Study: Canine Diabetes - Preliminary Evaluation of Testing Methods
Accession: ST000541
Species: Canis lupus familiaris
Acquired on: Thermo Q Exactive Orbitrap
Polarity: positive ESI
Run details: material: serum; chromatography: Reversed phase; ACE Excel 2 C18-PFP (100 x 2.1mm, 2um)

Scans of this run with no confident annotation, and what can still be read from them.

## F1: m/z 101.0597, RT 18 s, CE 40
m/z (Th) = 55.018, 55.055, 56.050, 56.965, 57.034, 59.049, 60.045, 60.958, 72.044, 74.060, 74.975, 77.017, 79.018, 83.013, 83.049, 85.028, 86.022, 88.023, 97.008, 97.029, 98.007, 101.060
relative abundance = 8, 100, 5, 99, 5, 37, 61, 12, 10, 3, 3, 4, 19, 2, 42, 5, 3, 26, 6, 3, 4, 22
Ion C5H9O2+, likely [M+H]+ of C5H8O2; structure open. Much of the strong signal is not assigned to this ion.

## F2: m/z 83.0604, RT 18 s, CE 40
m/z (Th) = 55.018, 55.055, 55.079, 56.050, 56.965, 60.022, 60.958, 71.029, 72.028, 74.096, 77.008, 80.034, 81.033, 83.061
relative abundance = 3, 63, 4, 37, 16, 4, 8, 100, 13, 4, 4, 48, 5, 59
Ion C4H7N2+, likely [M+H]+ of C4H6N2; structure open. The spectrum may be mixed.

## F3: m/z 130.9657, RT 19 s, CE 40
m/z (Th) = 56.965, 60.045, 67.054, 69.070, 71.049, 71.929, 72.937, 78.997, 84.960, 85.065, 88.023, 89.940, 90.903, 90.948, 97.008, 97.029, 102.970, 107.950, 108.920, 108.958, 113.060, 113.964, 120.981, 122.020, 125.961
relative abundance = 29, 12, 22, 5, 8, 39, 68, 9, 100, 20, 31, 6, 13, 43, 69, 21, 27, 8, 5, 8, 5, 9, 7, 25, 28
Reads as inorganic or metal-containing ion.

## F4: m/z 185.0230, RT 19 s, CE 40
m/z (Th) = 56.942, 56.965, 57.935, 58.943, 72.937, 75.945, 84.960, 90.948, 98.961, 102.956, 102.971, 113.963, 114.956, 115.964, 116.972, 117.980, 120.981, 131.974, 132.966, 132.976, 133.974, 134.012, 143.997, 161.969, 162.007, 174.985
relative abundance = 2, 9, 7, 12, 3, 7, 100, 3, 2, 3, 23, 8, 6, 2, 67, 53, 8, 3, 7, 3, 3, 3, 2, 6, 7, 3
Reads as inorganic or metal-containing ion. The spectrum may be mixed.

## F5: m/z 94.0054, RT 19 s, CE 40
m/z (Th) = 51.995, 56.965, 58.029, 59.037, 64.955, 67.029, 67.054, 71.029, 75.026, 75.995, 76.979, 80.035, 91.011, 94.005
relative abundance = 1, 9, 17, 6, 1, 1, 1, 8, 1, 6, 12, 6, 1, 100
[M+H]+ of C2H4ClNO, probably Chloroacetamide, NC(=O)CCl. Class: Carboxylic acids and derivatives.
Peak assignments: 94.005: C2H5ClNO+ precursor; 76.979: C2H2ClO+ (NH3 lost); 75.995: C2H3ClN+ (H2O lost); 58.029: C2H4NO+ (HCl lost)
Possible structures for C2H4ClNO [M+H]+ (probability): Chloroacetamide, NC(=O)CCl: 0.77; other: 0.23

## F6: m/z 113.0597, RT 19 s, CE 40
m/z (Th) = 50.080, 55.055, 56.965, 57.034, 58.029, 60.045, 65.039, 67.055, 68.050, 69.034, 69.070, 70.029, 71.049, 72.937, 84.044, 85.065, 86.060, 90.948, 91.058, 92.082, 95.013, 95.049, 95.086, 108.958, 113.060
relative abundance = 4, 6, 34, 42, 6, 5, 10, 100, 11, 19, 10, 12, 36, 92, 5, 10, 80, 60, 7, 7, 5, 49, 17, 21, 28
Ion C6H9O2+, likely [M+H]+ of C6H8O2; structure open. The spectrum may be mixed.

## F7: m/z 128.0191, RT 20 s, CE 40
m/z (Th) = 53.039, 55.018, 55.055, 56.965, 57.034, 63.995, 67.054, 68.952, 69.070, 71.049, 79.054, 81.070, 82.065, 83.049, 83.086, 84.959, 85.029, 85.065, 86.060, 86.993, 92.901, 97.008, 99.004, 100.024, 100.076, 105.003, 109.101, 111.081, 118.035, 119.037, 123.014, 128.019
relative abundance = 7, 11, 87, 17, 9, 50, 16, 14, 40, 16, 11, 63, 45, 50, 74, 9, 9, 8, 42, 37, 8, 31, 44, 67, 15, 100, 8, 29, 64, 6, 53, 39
Likely magnesium adduct ion: MgC3H6NO3+. This scan alone may not settle the call. The spectrum may be mixed.

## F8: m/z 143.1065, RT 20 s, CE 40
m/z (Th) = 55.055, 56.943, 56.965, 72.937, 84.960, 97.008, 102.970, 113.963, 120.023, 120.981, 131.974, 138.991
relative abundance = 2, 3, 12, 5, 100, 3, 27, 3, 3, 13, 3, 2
Best ion formula, uncertain: C8H15O2+. Much of the strong signal is not assigned to this ion. The spectrum may be mixed.
